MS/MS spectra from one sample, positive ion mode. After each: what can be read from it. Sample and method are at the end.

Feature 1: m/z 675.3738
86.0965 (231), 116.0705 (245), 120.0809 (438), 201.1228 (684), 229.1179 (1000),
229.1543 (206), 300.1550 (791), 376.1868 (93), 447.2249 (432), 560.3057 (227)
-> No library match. No confident formula. By mass alone: 120.0809 C8H10N+, 116.0705 C5H10NO2+, 86.0965 C5H12N+. RT = 3.4 min

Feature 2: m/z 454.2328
164.0816 (40), 165.0896 (212) C8H11N3O+•, 166.0974 (102) C8H12N3O+, 210.0872 (113) C9H12N3O3+, 211.0949 (1000) C9H13N3O3+•,
212.1027 (621) C9H14N3O3+, 454.2330 (750) C25H32N3O5+ precursor
-> Best ion formula, uncertain: C25H32N3O5+. RT = 3.5 min

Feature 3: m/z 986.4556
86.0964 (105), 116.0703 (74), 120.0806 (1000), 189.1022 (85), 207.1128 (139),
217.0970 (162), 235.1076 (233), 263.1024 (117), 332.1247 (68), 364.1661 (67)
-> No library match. No confident formula. By mass alone: 120.0806 C8H10N+, 116.0703 C5H10NO2+, 86.0964 C5H12N+. RT = 3.5 min

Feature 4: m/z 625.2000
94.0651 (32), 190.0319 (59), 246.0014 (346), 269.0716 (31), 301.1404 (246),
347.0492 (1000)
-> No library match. Ranked ion formulas (unconfirmed): C35H33N2O7S+ (100% of fragment height). RT = 3.6 min

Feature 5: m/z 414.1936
86.0966 (46) C5H12N+, 136.0426 (114) C4H10NO2S+, 151.0751 (50) C9H11O2+, 151.1116 (47) C10H15O+, 178.0498 (43) C9H8NO3+,
205.1589 (60) C14H21O+, 217.1584 (54) C15H21O+ (loss of C5H11NO5S), 233.1534 (378) C15H21O2+ (loss of C5H11NO4S), 235.1690 (1000) C15H23O2+ (loss of C5H9NO4S), 279.1590 (211) C16H23O4+ (loss of C4H9NO2S)
-> C20H32NO6S+; most likely C20H31NO6S as [M+H]+. No structure assigned. This scan alone may not settle the call. RT = 3.6 min

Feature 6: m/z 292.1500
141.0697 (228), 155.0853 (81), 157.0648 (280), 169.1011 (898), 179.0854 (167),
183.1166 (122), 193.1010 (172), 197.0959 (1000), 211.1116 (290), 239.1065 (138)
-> Likely calcium adduct ion: CaC11H28N2O2S+. RT = 3.6 min

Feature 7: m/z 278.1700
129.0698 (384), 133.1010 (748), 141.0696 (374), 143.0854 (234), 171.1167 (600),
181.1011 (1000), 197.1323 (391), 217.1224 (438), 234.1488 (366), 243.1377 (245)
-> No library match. No confident formula. By mass alone: 171.1167 C13H15+, 143.0854 C11H11+, 133.1010 C10H13+, 129.0698 C10H9+. RT = 3.6 min

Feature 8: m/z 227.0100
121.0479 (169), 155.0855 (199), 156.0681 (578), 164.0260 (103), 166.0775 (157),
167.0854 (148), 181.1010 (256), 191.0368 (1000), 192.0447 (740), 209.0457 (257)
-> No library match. No confident formula. RT = 3.6 min

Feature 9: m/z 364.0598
116.0341 (52) C4H6NO3+, 120.0441 (38), 132.0442 (38), 164.0163 (59) C8H6NOS+, 175.0323 (49) C9H7N2S+ (loss of C6H7NO6),
176.0163 (233) C9H6NOS+ (loss of C6H8N2O5), 203.0270 (428) C10H7N2OS+ (loss of C5H7NO5), 204.0349 (182) C10H8N2OS+•, 221.0378 (1000) C10H9N2O2S+ (loss of C5H5NO4), 222.0217 (61) C10H8NO3S+ (loss of C5H6N2O3)
-> C15H14N3O6S+; most likely C15H13N3O6S as [M+H]+. No structure assigned. RT = 3.7 min

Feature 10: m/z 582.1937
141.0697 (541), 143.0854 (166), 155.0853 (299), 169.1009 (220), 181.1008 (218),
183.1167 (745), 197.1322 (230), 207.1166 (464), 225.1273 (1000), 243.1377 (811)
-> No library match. Ranked ion formulas (unconfirmed): C25H32N3O13+ (97% of fragment height). By mass alone: 169.1009 C13H13+, 155.0853 C12H11+, 143.0854 C11H11+, 141.0697 C11H9+. RT = 3.7 min

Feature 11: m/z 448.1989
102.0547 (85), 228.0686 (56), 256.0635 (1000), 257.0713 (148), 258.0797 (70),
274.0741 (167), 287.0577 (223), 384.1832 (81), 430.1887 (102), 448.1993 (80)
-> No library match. Ranked ion formulas (unconfirmed): C20H34NO8S+ (90% of fragment height). Losses from the precursor: H2O to 430.1887. By mass alone: 102.0547 C4H8NO2+. RT = 3.7 min

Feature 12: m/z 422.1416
121.0283 (799) C7H5O2+, 138.0548 (306) C7H8NO2+, 180.0655 (138) C9H10NO3+, 195.1166 (188) C15H15+, 205.1012 (93) C16H13+,
206.1089 (95), 239.0887 (1000) C16H15S+ (loss of C8H9NO4), 257.0990 (140) C16H17OS+ (loss of C8H7NO3), 284.1098 (177) C17H18NOS+ (loss of C7H6O3), 302.1203 (339) C17H20NO2S+ (loss of C7H4O2)
-> Best ion formula, uncertain: C24H24NO4S+. RT = 3.7 min

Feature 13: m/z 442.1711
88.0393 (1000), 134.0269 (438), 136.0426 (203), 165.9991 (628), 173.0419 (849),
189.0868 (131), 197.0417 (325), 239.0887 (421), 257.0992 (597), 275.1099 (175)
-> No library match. No confident formula. By mass alone: 88.0393 C3H6NO2+. RT = 3.7 min

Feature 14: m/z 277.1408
100.0215 (212), 129.0698 (146) C10H9+ (loss of C4H13NaO4), 141.0695 (270) C11H9+ (loss of C3H13NaO4), 143.0854 (185) C11H11+ (loss of C3H11NaO4), 155.0854 (289) C12H11+ (loss of C2H11NaO4),
157.0648 (143) C11H9O+ (loss of C3H13NaO3), 183.1166 (346) C14H15+ (loss of H7NaO4), 195.1166 (156), 233.1512 (403) C13H22NaO2+ (loss of CO2), 277.1407 (1000) C14H22NaO4+ precursor
-> Best ion formula, uncertain: C14H22NaO4+. RT = 3.7 min

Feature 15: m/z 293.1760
121.0647 (836) C8H9O+ (loss of C9H16O3), 131.0854 (533) C10H11+ (loss of C7H14O4), 137.0596 (1000) C8H9O2+ (loss of C9H16O2), 141.0696 (610) C11H9+ (loss of C6H16O4), 143.0853 (522) C11H11+ (loss of C6H14O4),
151.0752 (459) C9H11O2+ (loss of C8H14O2), 159.0803 (937) C11H11O+ (loss of C6H14O3), 170.1045 (560), 194.1044 (616), 293.1738 (540) C17H25O4+ precursor
-> Best ion formula, uncertain: C17H25O4+. RT = 3.7 min

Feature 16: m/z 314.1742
90.0548 (117) C3H8NO2+, 129.0698 (123) C10H9+ (loss of C9H15NO3), 141.0696 (200) C11H9+ (loss of C8H15NO3), 155.0854 (241) C12H11+ (loss of C7H13NO3), 156.0653 (268) C7H10NO3+ (loss of C12H14),
169.1011 (167) C13H13+ (loss of C6H11NO3), 183.1166 (122) C14H15+ (loss of C5H9NO3), 197.1322 (434) C15H17+ (loss of C4H7NO3), 207.1167 (221) C16H15+ (loss of C3H9NO3), 225.1273 (1000) C16H17O+ (loss of C3H7NO2)
-> Best ion formula, uncertain: C19H24NO3+. RT = 3.7 min

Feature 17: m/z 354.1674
76.0395 (387) C2H6NO2+, 81.0700 (185) C6H9+, 87.0804 (219) C5H11O+, 95.0855 (229) C7H11+, 109.1013 (151) C8H13+,
195.1127 (491) C10H15N2O2+ (loss of C6H9NO4), 209.1283 (293) C11H17N2O2+ (loss of C5H7NO4), 261.2206 (143), 336.1566 (1000) C16H22N3O5+ (loss of H2O), 354.1679 (332) C16H24N3O6+ precursor
-> Best ion formula, uncertain: C16H24N3O6+. The call may need more than this one scan. RT = 3.7 min.
Structure candidates for C16H23N3O6 [M+H]+, most likely first: Thr-Ala-Tyr, CC(NC(=O)C(N)C(C)O)C(=O)NC(Cc1ccc(O)cc1)C(=O)O, p=0.06; Ala-Thr-Tyr, CC(N)C(=O)NC(C(=O)NC(Cc1ccc(O)cc1)C(=O)O)C(C)O, p=0.05; none of these, p=0.89

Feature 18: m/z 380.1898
79.0543 (490) C6H7+, 91.0541 (334) C7H7+, 97.0647 (249) C6H9O+, 117.0697 (378) C9H9+, 129.0697 (733) C10H9+,
143.0854 (906) C11H11+, 157.1011 (429) C12H13+, 185.1323 (1000) C14H17+ (loss of C6H13NO4S), 199.1481 (253) C15H19+ (loss of C5H11NO4S), 245.1533 (937) C16H21O2+ (loss of C4H9NO2S)
-> Best ion formula, uncertain: C20H30NO4S+. RT = 3.7 min

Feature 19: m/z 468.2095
120.0444 (117) C7H6NO+, 121.0283 (302) C7H5O2+, 137.0597 (72) C8H9O2+, 138.0527 (68) C5H9NNaO2+, 208.0061 (159),
208.0604 (163) C10H10NO4+, 211.0208 (73) C7H8NaO6+, 258.0731 (133), 371.1572 (346) C18H24N2NaO5+ (loss of C5H7NO), 468.2086 (1000) C23H31N3NaO6+ precursor
-> Best ion formula, uncertain: C23H31N3NaO6+. Another ion of the same compound would help confirm this. RT = 3.8 min

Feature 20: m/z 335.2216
81.0701 (662) C6H9+, 91.0542 (635) C7H7+, 93.0699 (691) C7H9+, 105.0698 (635) C8H9+, 119.0854 (578) C9H11+,
131.0854 (589) C10H11+, 266.0060 (813), 299.2001 (770) C20H27O2+ (loss of 2 H2O), 317.2108 (675) C20H29O3+ (loss of H2O), 335.2203 (1000) C20H31O4+ precursor
-> The ion is C20H31O4+. RT = 3.8 min

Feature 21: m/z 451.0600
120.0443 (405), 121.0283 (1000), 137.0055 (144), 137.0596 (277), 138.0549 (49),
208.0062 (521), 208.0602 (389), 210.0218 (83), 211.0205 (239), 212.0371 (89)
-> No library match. Ranked ion formulas (unconfirmed): C22H15N2O7S+ (92% of fragment height). RT = 3.8 min

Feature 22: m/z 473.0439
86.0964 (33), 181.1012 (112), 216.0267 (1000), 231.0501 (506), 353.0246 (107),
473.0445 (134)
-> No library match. Ranked ion formulas (unconfirmed): C19H18N2NaO7S2+ (100% of fragment height). RT = 3.8 min

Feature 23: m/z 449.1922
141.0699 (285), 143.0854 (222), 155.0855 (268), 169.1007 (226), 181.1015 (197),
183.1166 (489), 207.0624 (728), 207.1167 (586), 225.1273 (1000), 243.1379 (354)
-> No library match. Ranked ion formulas (unconfirmed): C23H33N2O3S2+ (100% of fragment height). By mass alone: 169.1007 C13H13+, 155.0855 C12H11+, 143.0854 C11H11+, 141.0699 C11H9+. RT = 3.8 min

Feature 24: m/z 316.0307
90.0549 (111) C3H8NO2+, 121.0283 (1000) C7H5O2+ (loss of C5H9NO3S2), 135.9883 (50) C3H6NOS2+ (loss of C9H8O4), 138.0548 (179) C7H8NO2+ (loss of C5H6O3S2), 143.0854 (46) C11H11+ (loss of CH3NO5S2),
181.9940 (54) C4H8NO3S2+ (loss of C8H6O2), 196.0095 (87) C5H10NO3S2+ (loss of C7H4O2), 210.0218 (48) C9H8NO3S+ (loss of C3H6O2S), 252.1955 (51), 270.2064 (45)
-> Best ion formula, uncertain: C12H14NO5S2+. RT = 3.8 min

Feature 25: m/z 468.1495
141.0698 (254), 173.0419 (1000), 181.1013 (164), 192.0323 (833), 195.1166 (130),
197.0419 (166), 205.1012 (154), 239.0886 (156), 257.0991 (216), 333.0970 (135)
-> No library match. No confident formula. By mass alone: 141.0698 C11H9+. RT = 3.8 min

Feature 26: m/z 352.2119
141.0697 (196) C11H9+, 143.0855 (187) C11H11+, 155.0854 (187) C12H11+ (loss of C7H19NO5), 169.1012 (185) C13H13+ (loss of C6H17NO5), 181.1012 (146) C14H13+ (loss of C5H17NO5),
183.1167 (458) C14H15+ (loss of C5H15NO5), 197.1322 (143), 207.1167 (415) C16H15+ (loss of C3H15NO5), 225.1274 (1000) C16H17O+ (loss of C3H13NO4), 243.1378 (604) C16H19O2+ (loss of C3H11NO3)
-> Best ion formula, uncertain: C19H30NO5+. RT = 3.8 min

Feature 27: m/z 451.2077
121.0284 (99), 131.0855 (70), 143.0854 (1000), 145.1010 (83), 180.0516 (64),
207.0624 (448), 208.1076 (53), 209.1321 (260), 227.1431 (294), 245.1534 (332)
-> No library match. No confident formula. By mass alone: 145.1010 C11H13+, 143.0854 C11H11+, 131.0855 C10H11+. RT = 3.8 min

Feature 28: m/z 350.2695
81.0700 (292) C6H9+, 90.0549 (805) C3H8NO2+, 95.0855 (265) C7H11+, 121.1011 (253) C9H13+, 131.0855 (270) C10H11+,
133.1011 (284) C10H13+, 145.1011 (284) C11H13+, 275.2002 (625) C18H27O2+ (loss of C3H9NO), 304.2265 (1000) C19H30NO2+ (loss of C2H6O), 322.2379 (258) C19H32NO3+ (loss of C2H4)
-> A weak lead: FA 18:3 amide of alanine, C21H35NO3, [M+H]+. RT = 3.9 min

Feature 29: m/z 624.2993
181.1014 (50) C14H13+, 238.9951 (157), 255.1137 (47), 267.0963 (82), 283.1079 (26),
368.1557 (104) C15H22N5O6+, 414.1625 (175), 481.2436 (30), 527.2475 (186), 624.3000 (1000) C30H43N5NaO8+ precursor
-> Best ion formula, uncertain: C30H43N5NaO8+. RT = 3.9 min

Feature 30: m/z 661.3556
86.0965 (61) C5H12N+, 116.0705 (102) C5H10NO2+, 120.0807 (1000) C8H10N+, 171.1127 (154) C8H15N2O2+, 199.1073 (91) C9H15N2O3+,
229.1546 (60) C11H21N2O3+, 268.1288 (128) C12H18N3O4+, 286.1391 (107) C12H20N3O5+, 415.1973 (191), 433.2075 (85) C21H29N4O6+
-> Best ion formula, uncertain: C32H49N6O9+. RT = 3.9 min

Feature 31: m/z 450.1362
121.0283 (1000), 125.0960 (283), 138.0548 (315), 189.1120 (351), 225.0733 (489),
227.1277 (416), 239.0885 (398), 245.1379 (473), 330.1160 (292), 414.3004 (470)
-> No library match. Ranked ion formulas (unconfirmed): C25H24NO5S+ (82% of fragment height); C19H25NNaO10+ (82% of fragment height). By mass alone: 138.0548 C7H8NO2+, 125.0960 C8H13O+. RT = 3.9 min

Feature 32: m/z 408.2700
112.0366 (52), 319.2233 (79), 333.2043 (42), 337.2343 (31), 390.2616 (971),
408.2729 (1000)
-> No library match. No confident formula. RT = 3.9 min

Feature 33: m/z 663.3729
86.0964 (76) C5H12N+, 116.0707 (112) C5H10NO2+, 120.0807 (1000) C8H10N+, 229.1542 (58) C11H21N2O3+, 253.1187 (56),
400.1865 (161) C21H26N3O5+, 418.1969 (207) C21H28N3O6+
-> C32H51N6O9+; most likely C32H47N5O9 as [M+NH4]+. No structure assigned. Another ion of the same compound would help confirm this. RT = 4.0 min

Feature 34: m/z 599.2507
239.0815 (50) C14H11N2O2+, 255.1119 (60) C15H15N2O2+, 267.1122 (845) C16H15N2O2+, 269.0905 (56), 281.0916 (302) C16H13N2O3+,
299.1016 (60) C16H15N2O4+, 323.1027 (120) C18H15N2O4+, 341.1143 (102) C18H17N2O5+, 359.1233 (1000) C18H19N2O6+, 599.2485 (167) C33H35N4O7+ precursor
-> C33H35N4O7+; most likely C33H34N4O7 as [M+H]+. No structure assigned. RT = 4.0 min.
Structure candidates for C33H34N4O7 [M+H]+, most likely first: C=CC1=C(C)C(=O)NC1=Cc1[nH]c(C(=O)c2[nH]c(C=C3NC(=O)C(C)=C3CCC(=O)O)c(CCC(=O)O)c2C)c(C=C)c1C, p=0.20; C=CC1=C(C)C(=Cc2[nH]c(C(=O)c3[nH]c(C=C4NC(=O)C(C)=C4CCC(=O)O)c(CCC(=O)O)c3C)c(C)c2C=C)NC1=O, p=0.19; none of these, p=0.61

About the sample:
Species: Pseudomonas
Acquired on: Q Exactive
Sample metadata: fraction: 2
Title: Fractions Pseudomonas
